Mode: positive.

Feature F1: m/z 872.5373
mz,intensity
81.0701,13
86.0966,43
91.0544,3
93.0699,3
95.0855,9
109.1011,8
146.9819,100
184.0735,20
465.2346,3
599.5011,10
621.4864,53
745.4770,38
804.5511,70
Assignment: Low-mass fragments fit 109.1011 C8H13+, 95.0855 C7H11+, 86.0966 C5H12N+, 81.0701 C6H9+. Formula: undetermined. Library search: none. RT 5.5 min.

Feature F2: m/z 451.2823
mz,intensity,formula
81.0700,9,C6H9+
83.0856,11,C6H11+
93.0699,4,C7H9+
95.0856,12,C7H11+
97.1012,9,C7H13+
107.0854,4,
109.1013,7,C8H13+
111.1171,3,
112.9998,22,CH6O4P+
121.1011,8,C9H13+
135.1169,7,C10H15+
149.1325,4,
169.0260,36,C4H10O5P+
339.2895,100,C21H39O3+ (CH5O4P lost)
447.3473,3,
Assignment: [M+H]+ of C22H43O7P; a weak lead is CCCCCCCCC=CCCCCCCCC(=O)OCC(O)COP(=O)(O)OC or something close to it. Class: Glycerophospholipids. RT 5.6 min.
Candidates for C22H43O7P [M+H]+, with the chance of each: CCCCCCCCC=CCCCCCCCC(=O)OCC(O)COP(=O)(O)OC (63%); CCCCCCCCC=CCCCCCCCC(=O)OC(CO)COP(=O)(O)OC (8%); none of these (29%)

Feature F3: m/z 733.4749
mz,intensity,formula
81.0699,19,C6H9+
93.0698,6,C7H9+
95.0854,19,C7H11+
109.1011,7,C8H13+
134.9818,84,CH5NaO4P+
184.0733,26,C9H12O4+•
185.0767,7,
453.2368,6,C22H39NaO6P+
576.5084,5,
599.5031,20,
604.5356,7,
621.4855,100,
733.4772,38,C40H71NaO8P+ (precursor)
Assignment: [M+Na]+ of C40H71O8P; a weak lead is CCCCCC=CCC=CCCCCCCCC(=O)OCC(COP(=O)(O)OC)OC(=O)CCCCCCCC=CCC=CCCCCC or something close to it. RT 5.6 min.
Candidates for C40H71O8P [M+Na]+, with the chance of each: CCCCCC=CCC=CCCCCCCCC(=O)OCC(COP(=O)(O)OC)OC(=O)CCCCCCCC=CCC=CCCCCC (61%); CCC=CCC=CCC=CCCCCCCCCCC(=O)OC(COC(=O)CCCCCCCC=CCCCCCC)COP(=O)(O)OC (4%); none of these (35%)

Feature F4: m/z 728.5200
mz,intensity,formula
79.0544,6,C6H7+
81.0700,30,C6H9+
83.0856,4,C6H11+
91.0542,4,C7H7+
93.0699,9,C7H9+
95.0855,26,C7H11+
97.1013,3,
107.0855,6,C8H11+
109.1011,13,C8H13+
119.0856,4,C9H11+
121.1011,7,C9H13+
123.1168,7,C9H15+
133.1012,4,C10H13+
135.1170,4,C10H15+
161.1325,4,
169.0260,8,C4H10O5P+
263.2365,6,C18H31O+
599.5036,100,C39H67O4+ (CH8NO4P lost)
Assignment: [M+NH4]+ of C40H71O8P; probably CCCCCC=CCC=CCCCCCCCC(=O)OCC(COP(=O)(O)OC)OC(=O)CCCCCCCC=CCC=CCCCCC or a near isomer. Class: Glycerophospholipids. RT 5.5 min.
Candidates for C40H71O8P [M+NH4]+, with the chance of each: CCCCCC=CCC=CCCCCCCCC(=O)OCC(COP(=O)(O)OC)OC(=O)CCCCCCCC=CCC=CCCCCC (74%); CCC=CCC=CCC=CCCCCCCCCCC(=O)OC(COC(=O)CCCCCCCC=CCCCCCC)COP(=O)(O)OC (3%); none of these (23%)

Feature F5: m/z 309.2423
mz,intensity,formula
79.0544,17,C6H7+
81.0701,27,C6H9+
93.0699,27,C7H9+
95.0491,21,C6H7O+
95.0856,21,C7H11+
99.0805,11,C6H11O+
107.0855,22,C8H11+
109.1012,17,C8H13+
121.1013,15,C9H13+ (C10H20O3 lost)
125.0962,13,C8H13O+ (C11H20O2 lost)
133.1012,18,C10H13+ (C9H20O3 lost)
135.1168,16,C10H15+ (C9H18O3 lost)
147.1170,14,C11H15+ (C8H18O3 lost)
149.1325,13,C11H17+ (C8H16O3 lost)
151.1118,34,C10H15O+ (C9H18O2 lost)
161.1325,18,C12H17+ (C7H16O3 lost)
179.1431,20,C12H19O+ (C7H14O2 lost)
277.2157,100,C18H29O2+ (CH4O lost)
Assignment: Probably FA 18:3;O methyl ester, C19H32O3, as [M+H]+. RT 5.6 min.

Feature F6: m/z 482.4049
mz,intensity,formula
85.1013,11,C6H13+
89.0597,100,
133.0860,61,
177.1122,17,
195.1228,5,C8H19O5+
239.1498,4,C10H23O6+
283.1748,45,C12H27O7+ (C13H29N lost)
465.3789,10,C25H53O7+ (NH3 lost)
Assignment: C25H56NO7+; most likely C25H52O7 as [M+NH4]+. No structure assigned. Class: Organooxygen compounds. RT 5.6 min.
Candidates for C25H52O7 [M+NH4]+, with the chance of each: CCCCCCCCCCCCCOCCOCCOCCOCCOCCOCCO (27%); CCCCCCCCCCCC(C)OCCOCCOCCOCCOCCOCCO (in silico) (8%); none of these (65%)

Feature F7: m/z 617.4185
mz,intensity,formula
83.0855,27,C6H11+
93.0697,15,C7H9+
95.0852,14,C7H11+
97.0646,13,C6H9O+
107.0853,17,C8H11+
113.0959,8,C7H13O+
119.0855,21,C9H11+
123.0802,8,C8H11O+
125.0959,8,C8H13O+
145.1011,32,C11H13+
147.0802,9,C10H11O+
151.0750,14,C9H11O2+
165.0910,48,C10H13O2+
181.1223,17,C11H17O2+
183.1168,8,C14H15+
203.1429,16,C14H19O+
221.1538,100,C14H21O2+
617.4109,8,
Assignment: C40H57O5+; most likely C40H56O5 as [M+H]+. No structure assigned. Class: Prenol lipids. RT 5.6 min.

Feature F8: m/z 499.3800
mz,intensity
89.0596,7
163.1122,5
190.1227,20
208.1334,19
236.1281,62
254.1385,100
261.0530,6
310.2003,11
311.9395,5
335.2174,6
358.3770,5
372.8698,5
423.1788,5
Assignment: Low-mass fragments fit 163.1122 C11H15O+, 89.0596 C4H9O2+. Formula: undetermined. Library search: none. RT 5.7 min.

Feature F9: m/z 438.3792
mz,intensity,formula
85.1014,7,C6H13+
89.0598,100,
133.0860,72,
151.0964,7,C6H15O4+
177.1122,10,
195.1227,6,C8H19O5+
239.1489,74,C10H23O6+ (C13H29N lost)
421.3541,6,C23H49O6+ (NH3 lost)
Assignment: C23H52NO6+; most likely C23H48O6 as [M+NH4]+. No structure assigned. Class: Organooxygen compounds. RT 5.6 min.
Candidates for C23H48O6 [M+NH4]+, with the chance of each: 2-[2-[2-[2-(2-tridecoxyethoxy)ethoxy]ethoxy]ethoxy]ethanol, CCCCCCCCCCCCCOCCOCCOCCOCCOCCO (20%); CCCCCCCCCCCC(C)OCCOCCOCCOCCOCCO (in silico) (11%); none of these (69%)

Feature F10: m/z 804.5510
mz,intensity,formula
79.0544,3,
81.0700,15,C6H9+
86.0965,46,C5H12N+
93.0699,4,
95.0855,11,C7H11+
109.1012,5,C8H13+
146.9818,100,C2H5NaO4P+
465.2366,4,C23H39NaO6P+
599.5034,11,
621.4857,75,
745.4777,38,C41H71NaO8P+ (C3H9N lost)
804.5516,31,C44H80NNaO8P+ (precursor)
Assignment: Tentatively the lipid PC 36:4 (C44H80NO8P, [M+Na]+). RT 5.6 min.

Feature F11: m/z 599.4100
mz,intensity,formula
81.0701,33,C6H9+
93.0700,27,C7H9+
95.0855,35,C7H11+
97.0650,23,C6H9O+
107.0854,26,C8H11+
109.1012,19,C8H13+
119.0856,25,C9H11+
121.1012,21,C9H13+
123.0804,16,C8H11O+
133.1012,16,C10H13+
136.0396,15,
145.1010,18,C11H13+
147.0806,16,C10H11O+
165.0912,64,C10H13O2+
181.1216,17,C11H17O2+
203.1432,33,C14H19O+
221.1537,100,C14H21O2+
599.4095,18,C40H55O4+ (precursor)
Assignment: Ion formula probably C40H55O4+. RT 5.6 min.

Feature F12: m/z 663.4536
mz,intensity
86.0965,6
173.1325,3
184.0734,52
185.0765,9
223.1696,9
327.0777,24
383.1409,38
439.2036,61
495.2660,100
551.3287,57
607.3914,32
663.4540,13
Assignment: Losses from the precursor: C4H8 to 607.3914. Candidate ion formulas, none certain: C42H64O4P+ 0.57. If right, neutral C42H63O4P, [M+H]+. Under C42H64O4P+: assigned ions: 607.3914 C38H56O4P+, 551.3287 C34H48O4P+, 495.2660 C30H40O4P+, 439.2036 C26H32O4P+, 383.1409 C22H24O4P+, 327.0777 C18H16O4P+. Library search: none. RT 5.5 min.

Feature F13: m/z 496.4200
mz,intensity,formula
85.1014,15,C6H13+
89.0597,100,
133.0858,48,
177.1124,19,
283.1744,32,C12H27O7+
479.3950,10,C26H55O7+ (NH3 lost)
Assignment: C26H58NO7+; most likely C26H54O7 as [M+NH4]+. No structure assigned. Class: Organooxygen compounds. RT 5.7 min.
Candidates for C26H54O7 [M+NH4]+, with the chance of each: 3,6,9,12,15,18-Hexaoxadotriacontan-1-ol, CCCCCCCCCCCCCCOCCOCCOCCOCCOCCOCCO (30%); CCCCCCCCCCCCC(C)OCCOCCOCCOCCOCCOCCO (in silico) (7%); none of these (63%)

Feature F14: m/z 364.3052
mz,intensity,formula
85.1013,11,C6H13+
89.0598,83,
107.0702,4,C4H11O3+
133.0859,22,
151.0967,100,C6H15O4+
179.0901,3,
319.2831,9,
Assignment: [M+NH4]+ of C19H38O5; a weak lead is 2-[2-(2-dodecoxyethoxy)ethoxy]ethyl formate, CCCCCCCCCCCCOCCOCCOCCOC=O or something close to it. RT 5.7 min.
Candidates for C19H38O5 [M+NH4]+, with the chance of each: 2-[2-(2-dodecoxyethoxy)ethoxy]ethyl formate, CCCCCCCCCCCCOCCOCCOCCOC=O (61%); none of these (39%)

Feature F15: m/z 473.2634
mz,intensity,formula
81.0700,6,C6H9+
83.0855,7,C6H11+
95.0855,11,C7H11+
97.1014,8,C7H13+
107.0854,4,C8H11+
109.1013,5,C8H13+
121.1013,6,C9H13+
134.9818,100,CH5NaO4P+
135.1170,6,C10H15+
209.0192,4,
339.2893,52,C21H39O3+ (CH4NaO4P lost)
361.2715,7,C21H38NaO3+ (CH5O4P lost)
473.2643,47,C22H43NaO7P+ (precursor)
Assignment: [M+Na]+ of C22H43O7P; a weak lead is CCCCCCCCC=CCCCCCCCC(=O)OCC(O)COP(=O)(O)OC or something close to it. Class: Glycerophospholipids. RT 5.6 min.
Candidates for C22H43O7P [M+Na]+, with the chance of each: CCCCCCCCC=CCCCCCCCC(=O)OCC(O)COP(=O)(O)OC (36%); CCCCCCCCC=CCCCCCCCC(=O)OC(CO)COP(=O)(O)OC (16%); none of these (48%)

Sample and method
Species: Zea mays, Bacillus subtilis
MS platform: Q-Exactive
Preparation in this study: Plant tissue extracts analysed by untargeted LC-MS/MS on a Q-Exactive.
Material: sprout
Time: time point T2
Data set: Corn Time Laps II
Keywords: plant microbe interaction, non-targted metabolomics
